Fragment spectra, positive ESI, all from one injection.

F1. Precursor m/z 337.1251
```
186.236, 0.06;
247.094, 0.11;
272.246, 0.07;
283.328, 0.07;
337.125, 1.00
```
Ion formula probably C15H22NaO7+. RT 2.0 min.

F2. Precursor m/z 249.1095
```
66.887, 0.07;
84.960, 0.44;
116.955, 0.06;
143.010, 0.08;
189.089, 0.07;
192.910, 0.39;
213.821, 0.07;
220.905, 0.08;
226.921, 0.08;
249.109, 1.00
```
Reads as inorganic or metal-containing ion. RT 2.0 min.

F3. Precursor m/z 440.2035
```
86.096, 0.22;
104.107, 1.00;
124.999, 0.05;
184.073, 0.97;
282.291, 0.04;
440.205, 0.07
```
Formula candidates: C23H31NNaO6+ (score 0.34, explains 72%). Low-mass fragments fit 104.107 C5H14NO+, 86.096 C5H12N+. Often a marker: 104.107 (choline); isomers are possible. RT 2.0 min.

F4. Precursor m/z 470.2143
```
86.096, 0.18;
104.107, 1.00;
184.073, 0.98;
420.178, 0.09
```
Ion C19H37NO10P+, likely [M+H]+ of C19H36NO10P; structure open. RT 2.0 min.

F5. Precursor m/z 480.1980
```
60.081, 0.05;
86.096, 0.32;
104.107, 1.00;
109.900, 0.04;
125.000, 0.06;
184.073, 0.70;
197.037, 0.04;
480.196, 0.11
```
Formula candidates: C25H31NNaO7+ (score 0.64, explains 88%). The first would be C25H31NO7 as [M+Na]+. Low-mass fragments fit 104.107 C5H14NO+, 86.096 C5H12N+. Often a marker: 104.107 (choline); isomers are possible. RT 2.0 min.

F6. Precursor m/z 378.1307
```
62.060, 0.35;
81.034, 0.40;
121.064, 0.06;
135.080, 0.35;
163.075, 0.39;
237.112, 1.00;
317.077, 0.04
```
Formula candidates: C15H25NO8P+ (score 0.20, explains 87%); C20H21NNaO5+ (score 0.17, explains 87%). Precursor loses C2H8NO4P to 237.112. Low-mass fragments fit 135.080 C9H11O+, 81.034 C5H5O+, 62.060 C2H8NO+. RT 2.0 min.

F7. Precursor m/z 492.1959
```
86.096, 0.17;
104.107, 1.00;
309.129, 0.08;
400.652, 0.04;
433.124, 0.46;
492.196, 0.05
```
Ion C19H36NNaO10P+, likely [M+Na]+ of C19H36NO10P; structure open. This ion alone may not settle the call. RT 2.0 min.

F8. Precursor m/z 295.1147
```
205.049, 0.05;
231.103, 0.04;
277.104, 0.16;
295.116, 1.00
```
Ion formula probably C13H20NaO6+. RT 2.1 min.

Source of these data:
Organism: Mus musculus
MS platform: Q Exactive
Preparation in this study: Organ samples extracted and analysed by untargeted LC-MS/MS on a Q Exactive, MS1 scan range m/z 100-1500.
Sex: female
Dataset: ABX 3D Mouse Plates 22-28
Repository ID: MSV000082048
